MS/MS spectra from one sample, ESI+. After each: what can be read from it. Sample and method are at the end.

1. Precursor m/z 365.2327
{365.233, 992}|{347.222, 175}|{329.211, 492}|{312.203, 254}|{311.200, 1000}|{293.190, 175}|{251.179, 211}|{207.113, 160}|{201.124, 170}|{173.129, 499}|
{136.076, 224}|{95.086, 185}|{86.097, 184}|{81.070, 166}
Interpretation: Neutral losses: H2O to 347.222, 2 H2O to 329.211, 3 H2O to 311.200. Fragments with one fitting formula: 95.086 C7H11+, 86.097 C5H12N+, 81.070 C6H9+. Often a marker: 86.097 (leucine or isoleucine immonium); isomers are possible. RT = 2.0 min

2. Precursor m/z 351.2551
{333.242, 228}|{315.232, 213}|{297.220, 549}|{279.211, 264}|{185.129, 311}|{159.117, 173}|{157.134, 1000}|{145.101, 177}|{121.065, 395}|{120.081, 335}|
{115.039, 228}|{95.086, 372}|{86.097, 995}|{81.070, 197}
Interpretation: Fragments with one fitting formula: 159.117 C12H15+, 145.101 C11H13+, 120.081 C8H10N+, 115.039 C5H7O3+, 95.086 C7H11+, 86.097 C5H12N+, 81.070 C6H9+. Often a marker: 120.081 (phenylalanine immonium), 86.097 (leucine or isoleucine immonium); isomers are possible. RT = 2.4 min

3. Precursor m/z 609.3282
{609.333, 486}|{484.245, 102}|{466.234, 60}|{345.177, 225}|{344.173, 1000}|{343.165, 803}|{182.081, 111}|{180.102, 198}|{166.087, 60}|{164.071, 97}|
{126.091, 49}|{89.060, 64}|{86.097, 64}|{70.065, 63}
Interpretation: Best ion formula, uncertain: C33H45N4O7+. RT = 2.9 min.
Annotated peaks: 70.065 C4H8N+; 86.097 C5H12N+; 126.091 C7H12NO+; 164.071 C9H10NO2+; 166.087 C9H12NO2+; 180.102 C10H14NO2+; 182.081 C9H12NO3+; 343.165 C19H23N2O4+; 609.333 C33H45N4O7+ (precursor)

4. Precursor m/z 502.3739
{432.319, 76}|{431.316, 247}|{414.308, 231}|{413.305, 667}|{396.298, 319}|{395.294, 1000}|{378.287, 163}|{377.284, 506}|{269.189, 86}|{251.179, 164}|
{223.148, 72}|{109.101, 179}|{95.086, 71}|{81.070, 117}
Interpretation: C27H52NO7+; most likely C27H48O7 as [M+NH4]+. No structure assigned. RT = 2.9 min

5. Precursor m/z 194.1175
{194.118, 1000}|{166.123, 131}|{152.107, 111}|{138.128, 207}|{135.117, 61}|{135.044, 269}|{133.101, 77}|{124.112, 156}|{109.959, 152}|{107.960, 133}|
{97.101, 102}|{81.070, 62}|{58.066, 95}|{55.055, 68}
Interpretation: C11H16NO2+; most likely C11H15NO2 as [M+H]+. No structure assigned. RT = 2.5 min.
Annotated peaks: 55.055 C4H7+; 58.066 C3H8N+; 81.070 C6H9+; 97.101 C7H13+ (loss of C4H3NO2); 124.112 C8H14N+ (loss of C3H2O2); 133.101 C10H13+ (loss of CH3NO2); 135.044 C8H7O2+ (loss of C3H9N); 135.117 C10H15+ (loss of CHNO2); 138.128 C9H16N+ (loss of C2O2); 152.107 C9H14NO+ (loss of C2H2O); 166.123 C10H16NO+ (loss of CO); 194.118 C11H16NO2+ (precursor)

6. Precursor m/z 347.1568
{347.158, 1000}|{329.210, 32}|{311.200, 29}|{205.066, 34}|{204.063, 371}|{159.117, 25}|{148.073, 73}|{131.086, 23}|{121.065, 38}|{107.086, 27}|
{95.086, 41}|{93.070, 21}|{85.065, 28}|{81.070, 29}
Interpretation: Fragments with one fitting formula: 159.117 C12H15+, 131.086 C10H11+, 107.086 C8H11+, 95.086 C7H11+, 93.070 C7H9+, 81.070 C6H9+. RT = 2.6 min

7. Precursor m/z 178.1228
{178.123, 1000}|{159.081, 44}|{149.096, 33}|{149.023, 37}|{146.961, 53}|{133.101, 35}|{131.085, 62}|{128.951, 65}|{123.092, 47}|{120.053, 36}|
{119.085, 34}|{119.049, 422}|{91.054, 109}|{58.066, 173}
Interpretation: Tentatively trimethyl(phenacyl)azanium, C[N+](C)(C)CC(=O)c1ccccc1 (C11H16NO, [M]+). RT = 2.2 min.
Candidates for C11H16NO [M]+, with the chance of each: 60% trimethyl(phenacyl)azanium, C[N+](C)(C)CC(=O)c1ccccc1; 40% something else
Annotated peaks: 58.066 C3H8N+; 91.054 C7H7+ (loss of C4H9NO); 119.049 C8H7O+ (loss of C3H9N); 119.085 C9H11+ (loss of C2H5NO); 131.085 C10H11+ (loss of CH5NO); 133.101 C10H13+ (loss of CH3NO); 149.096 C10H13O+ (loss of CH3N); 178.123 C11H16NO+ (precursor)

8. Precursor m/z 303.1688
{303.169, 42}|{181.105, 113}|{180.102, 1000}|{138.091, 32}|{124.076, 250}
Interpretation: Best ion formula, uncertain: C17H23N2O3+. RT = 3.0 min.
Annotated peaks: 124.076 C7H10NO+; 180.102 C10H14NO2+; 303.169 C17H23N2O3+ (precursor)

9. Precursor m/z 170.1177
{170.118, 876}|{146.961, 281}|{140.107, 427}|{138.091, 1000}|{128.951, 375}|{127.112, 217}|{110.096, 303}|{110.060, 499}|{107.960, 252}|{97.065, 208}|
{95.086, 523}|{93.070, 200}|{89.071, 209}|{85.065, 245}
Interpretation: C9H16NO2+; most likely C9H15NO2 as [M+H]+. No structure assigned. RT = 1.9 min.
Annotated peaks: 85.065 C5H9O+ (loss of C4H7NO); 93.070 C7H9+ (loss of C2H7NO2); 95.086 C7H11+ (loss of C2H5NO2); 97.065 C6H9O+ (loss of C3H7NO); 110.060 C6H8NO+ (loss of C3H8O); 110.096 C7H12N+ (loss of C2H4O2); 127.112 C8H15O+ (loss of HNCO); 138.091 C8H12NO+ (loss of CH4O); 140.107 C8H14NO+ (loss of CH2O); 170.118 C9H16NO2+ (precursor)

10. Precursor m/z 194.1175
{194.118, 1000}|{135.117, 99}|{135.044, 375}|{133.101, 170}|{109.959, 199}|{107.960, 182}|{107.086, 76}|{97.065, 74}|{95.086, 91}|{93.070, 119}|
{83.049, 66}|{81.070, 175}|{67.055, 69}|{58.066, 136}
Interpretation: C11H16NO2+; most likely C11H15NO2 as [M+H]+. No structure assigned. RT = 2.3 min.
Annotated peaks: 58.066 C3H8N+; 67.055 C5H7+; 81.070 C6H9+; 83.049 C5H7O+; 93.070 C7H9+; 95.086 C7H11+ (loss of C4H5NO2); 97.065 C6H9O+ (loss of C5H7NO); 107.086 C8H11+ (loss of C3H5NO2); 133.101 C10H13+ (loss of CH3NO2); 135.044 C8H7O2+ (loss of C3H9N); 135.117 C10H15+ (loss of CHNO2); 194.118 C11H16NO2+ (precursor)

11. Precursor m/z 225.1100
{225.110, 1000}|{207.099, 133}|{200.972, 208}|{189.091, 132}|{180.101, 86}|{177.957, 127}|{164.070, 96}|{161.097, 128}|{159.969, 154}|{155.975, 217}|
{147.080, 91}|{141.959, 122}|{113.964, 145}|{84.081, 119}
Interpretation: Neutral losses: H2O to 207.099. Fragments with one fitting formula: 84.081 C5H10N+. Often a marker: 84.081 (lysine or pipecolate immonium); isomers are possible. RT = 2.1 min

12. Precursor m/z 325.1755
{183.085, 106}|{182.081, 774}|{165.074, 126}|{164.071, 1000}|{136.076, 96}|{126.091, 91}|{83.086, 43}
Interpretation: Best ion formula, uncertain: C16H25N2O5+. The call may need more than this one scan. RT = 2.3 min.
Annotated peaks: 83.086 C6H11+; 126.091 C7H12NO+; 136.076 C8H10NO+; 164.071 C9H10NO2+; 182.081 C9H12NO3+

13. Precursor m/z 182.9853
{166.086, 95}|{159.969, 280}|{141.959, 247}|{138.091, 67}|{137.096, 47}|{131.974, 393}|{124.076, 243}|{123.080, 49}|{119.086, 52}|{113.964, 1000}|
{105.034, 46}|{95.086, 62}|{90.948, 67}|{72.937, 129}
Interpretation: Likely inorganic or metal-containing ion. RT = 2.0 min

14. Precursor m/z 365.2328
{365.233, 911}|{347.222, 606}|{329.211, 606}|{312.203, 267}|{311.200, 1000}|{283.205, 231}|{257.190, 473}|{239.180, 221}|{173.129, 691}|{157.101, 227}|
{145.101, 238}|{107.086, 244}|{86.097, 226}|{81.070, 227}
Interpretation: Neutral losses: H2O to 347.222, 2 H2O to 329.211, 3 H2O to 311.200. Fragments with one fitting formula: 157.101 C12H13+, 145.101 C11H13+, 107.086 C8H11+, 86.097 C5H12N+, 81.070 C6H9+. Often a marker: 86.097 (leucine or isoleucine immonium); isomers are possible. RT = 2.4 min

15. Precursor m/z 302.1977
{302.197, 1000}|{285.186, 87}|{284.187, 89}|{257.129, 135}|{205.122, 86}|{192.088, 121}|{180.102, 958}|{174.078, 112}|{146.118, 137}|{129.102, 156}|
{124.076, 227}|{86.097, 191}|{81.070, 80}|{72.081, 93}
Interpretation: Best ion formula, uncertain: C15H28NO5+. The call may need more than this one scan. RT = 2.4 min

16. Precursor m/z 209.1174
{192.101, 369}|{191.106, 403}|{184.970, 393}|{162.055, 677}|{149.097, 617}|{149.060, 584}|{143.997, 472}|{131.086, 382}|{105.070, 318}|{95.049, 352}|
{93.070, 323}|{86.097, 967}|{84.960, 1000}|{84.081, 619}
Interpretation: Neutral losses: H2O to 191.106, C2H4O2 to 149.097. Fragments with one fitting formula: 131.086 C10H11+, 105.070 C8H9+, 93.070 C7H9+, 86.097 C5H12N+, 84.081 C5H10N+. Often a marker: 86.097 (leucine or isoleucine immonium), 84.081 (lysine or pipecolate immonium); isomers are possible. RT = 1.9 min

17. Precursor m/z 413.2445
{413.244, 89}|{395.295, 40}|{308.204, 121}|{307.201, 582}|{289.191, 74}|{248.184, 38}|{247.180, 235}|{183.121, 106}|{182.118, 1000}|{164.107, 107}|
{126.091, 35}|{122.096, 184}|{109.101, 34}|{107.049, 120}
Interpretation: Best ion formula, uncertain: C24H33N2O4+. RT = 2.8 min.
Annotated peaks: 107.049 C7H7O+; 122.096 C8H12N+; 164.107 C10H14NO+; 182.118 C10H16NO2+; 247.180 C15H23N2O+; 289.191 C17H25N2O2+; 307.201 C17H27N2O3+; 413.244 C24H33N2O4+ (precursor)

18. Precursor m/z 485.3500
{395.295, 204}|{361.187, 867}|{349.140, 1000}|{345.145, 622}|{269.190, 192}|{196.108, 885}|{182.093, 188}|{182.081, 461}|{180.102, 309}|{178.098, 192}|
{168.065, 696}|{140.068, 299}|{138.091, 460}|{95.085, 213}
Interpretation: Fragments with one fitting formula: 95.085 C7H11+. RT = 3.0 min

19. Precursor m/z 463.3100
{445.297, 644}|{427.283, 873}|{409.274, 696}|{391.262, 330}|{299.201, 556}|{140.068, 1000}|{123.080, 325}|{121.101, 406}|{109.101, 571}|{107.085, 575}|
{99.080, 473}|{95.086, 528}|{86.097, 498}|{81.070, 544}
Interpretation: Neutral losses: H2O to 445.297. Fragments with one fitting formula: 109.101 C8H13+, 107.085 C8H11+, 95.086 C7H11+, 86.097 C5H12N+, 81.070 C6H9+. Often a marker: 86.097 (leucine or isoleucine immonium); isomers are possible. RT = 2.8 min

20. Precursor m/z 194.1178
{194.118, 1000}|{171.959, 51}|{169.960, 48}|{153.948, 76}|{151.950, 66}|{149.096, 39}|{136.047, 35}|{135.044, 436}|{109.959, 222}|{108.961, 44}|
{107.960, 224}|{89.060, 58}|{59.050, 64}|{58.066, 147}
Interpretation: C11H16NO2+; most likely C11H15NO2 as [M+H]+. No structure assigned. RT = 1.8 min

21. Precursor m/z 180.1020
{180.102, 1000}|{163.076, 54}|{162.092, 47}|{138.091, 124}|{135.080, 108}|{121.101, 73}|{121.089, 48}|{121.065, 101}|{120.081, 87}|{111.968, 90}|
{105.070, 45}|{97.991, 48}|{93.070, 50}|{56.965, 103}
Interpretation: C10H14NO2+; most likely C10H13NO2 as [M+H]+. No structure assigned. RT = 2.8 min.
Annotated peaks: 93.070 C7H9+ (loss of C3H5NO2); 105.070 C8H9+ (loss of C2H5NO2); 120.081 C8H10N+ (loss of C2H4O2); 121.065 C8H9O+ (loss of C2H5NO); 135.080 C9H11O+ (loss of CH3NO); 138.091 C8H12NO+ (loss of C2H2O); 162.092 C10H12NO+ (loss of H2O); 163.076 C10H11O2+ (loss of NH3); 180.102 C10H14NO2+ (precursor)

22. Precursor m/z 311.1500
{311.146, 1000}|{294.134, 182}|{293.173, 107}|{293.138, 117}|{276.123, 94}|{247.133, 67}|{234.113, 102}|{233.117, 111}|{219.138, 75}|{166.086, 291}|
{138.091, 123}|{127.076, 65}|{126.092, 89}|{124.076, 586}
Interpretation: Best ion formula, uncertain: C16H23O6+. A better scan would help confirm this. Much of the strong signal is not assigned to this ion. RT = 2.6 min

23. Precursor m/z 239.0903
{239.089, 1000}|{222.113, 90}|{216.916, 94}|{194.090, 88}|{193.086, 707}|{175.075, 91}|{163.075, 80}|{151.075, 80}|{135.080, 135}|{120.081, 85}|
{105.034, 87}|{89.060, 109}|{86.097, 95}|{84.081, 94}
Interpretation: Neutral losses: CH2O2 to 193.086, CH2O2 + H2O to 175.075. Fragments with one fitting formula: 120.081 C8H10N+, 89.060 C4H9O2+, 86.097 C5H12N+, 84.081 C5H10N+. Often a marker: 89.060 (polyethylene glycol unit); isomers are possible. RT = 2.1 min

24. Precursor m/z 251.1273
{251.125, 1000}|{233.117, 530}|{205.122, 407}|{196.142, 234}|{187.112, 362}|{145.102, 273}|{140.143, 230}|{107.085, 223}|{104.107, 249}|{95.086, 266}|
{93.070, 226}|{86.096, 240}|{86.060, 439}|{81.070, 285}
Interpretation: Neutral losses: H2O to 233.117, CH2O2 to 205.122, CH2O2 + H2O to 187.112. Fragments with one fitting formula: 145.102 C11H13+, 107.085 C8H11+, 104.107 C5H14NO+, 95.086 C7H11+, 93.070 C7H9+, 86.096 C5H12N+, 86.060 C4H8NO+, 81.070 C6H9+. Often a marker: 104.107 (choline), 86.096 (leucine or isoleucine immonium); isomers are possible. RT = 2.2 min

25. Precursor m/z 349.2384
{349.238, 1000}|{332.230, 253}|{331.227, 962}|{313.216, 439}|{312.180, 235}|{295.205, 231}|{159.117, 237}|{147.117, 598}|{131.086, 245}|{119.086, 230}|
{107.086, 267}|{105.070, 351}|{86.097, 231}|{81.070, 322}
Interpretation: Neutral losses: H2O to 331.227, 2 H2O to 313.216. Fragments with one fitting formula: 159.117 C12H15+, 147.117 C11H15+, 131.086 C10H11+, 119.086 C9H11+, 107.086 C8H11+, 105.070 C8H9+, 86.097 C5H12N+, 81.070 C6H9+. Often a marker: 86.097 (leucine or isoleucine immonium); isomers are possible. RT = 2.4 min

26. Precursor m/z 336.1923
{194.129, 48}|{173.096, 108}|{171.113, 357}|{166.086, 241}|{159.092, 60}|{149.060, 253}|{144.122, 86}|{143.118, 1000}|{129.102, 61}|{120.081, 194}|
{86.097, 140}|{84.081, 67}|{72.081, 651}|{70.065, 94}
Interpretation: Tentatively Ala-Val-Phe, CC(N)C(=O)NC(C(=O)NC(Cc1ccccc1)C(=O)O)C(C)C or a related isomer (C17H25N3O4, [M+H]+). RT = 2.1 min.
Candidates for C17H25N3O4 [M+H]+, with the chance of each: 25% Ala-Val-Phe, CC(N)C(=O)NC(C(=O)NC(Cc1ccccc1)C(=O)O)C(C)C; 7% Val-Ala-Phe, CC(NC(=O)C(N)C(C)C)C(=O)NC(Cc1ccccc1)C(=O)O; 68% something else
Annotated peaks: 70.065 C4H8N+; 72.081 C4H10N+; 84.081 C5H10N+; 86.097 C5H12N+; 120.081 C8H10N+; 129.102 C6H13N2O+; 143.118 C7H15N2O+; 149.060 C9H9O2+; 159.092 C10H11N2+; 166.086 C9H12NO2+; 171.113 C8H15N2O2+; 173.096 C12H13O+; 194.129 C10H16N3O+

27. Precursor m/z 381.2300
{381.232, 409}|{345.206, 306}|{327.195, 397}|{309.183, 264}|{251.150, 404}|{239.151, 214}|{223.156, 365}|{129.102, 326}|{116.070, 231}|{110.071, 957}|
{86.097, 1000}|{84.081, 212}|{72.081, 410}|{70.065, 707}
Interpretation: Tentative formulas, best first: C22H29N4O2+, score 0.14. Fragments with one fitting formula: 116.070 C5H10NO2+, 86.097 C5H12N+, 84.081 C5H10N+, 72.081 C4H10N+, 70.065 C4H8N+. Often a marker: 86.097 (leucine or isoleucine immonium), 84.081 (lysine or pipecolate immonium), 70.065 (proline immonium); isomers are possible. RT = 1.8 min

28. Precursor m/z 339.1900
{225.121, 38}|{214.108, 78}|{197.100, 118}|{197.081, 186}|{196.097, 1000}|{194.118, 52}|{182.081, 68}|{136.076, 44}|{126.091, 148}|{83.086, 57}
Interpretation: Best ion formula, uncertain: C17H27N2O5+. A better scan would help confirm this. RT = 2.3 min.
Annotated peaks: 83.086 C6H11+; 126.091 C7H12NO+; 136.076 C8H10NO+; 182.081 C9H12NO3+; 194.118 C11H16NO2+; 196.097 C10H14NO3+; 197.081 C10H13O4+; 214.108 C10H16NO4+

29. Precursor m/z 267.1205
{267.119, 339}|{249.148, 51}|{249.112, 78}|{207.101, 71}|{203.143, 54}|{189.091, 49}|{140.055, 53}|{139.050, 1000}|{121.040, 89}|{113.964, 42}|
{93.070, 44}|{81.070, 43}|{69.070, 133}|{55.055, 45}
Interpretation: Best ion formula, uncertain: C14H19O5+. A better scan would help confirm this. Much of the strong signal is not assigned to this ion. RT = 2.5 min

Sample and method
Species: Rattus norvegicus
Acquired on: Q Exactive
Preparation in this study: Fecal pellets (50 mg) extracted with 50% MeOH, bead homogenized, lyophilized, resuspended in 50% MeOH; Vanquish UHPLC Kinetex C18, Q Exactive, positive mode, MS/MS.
Material: feces
Dataset: ONR RatStudy
Accession: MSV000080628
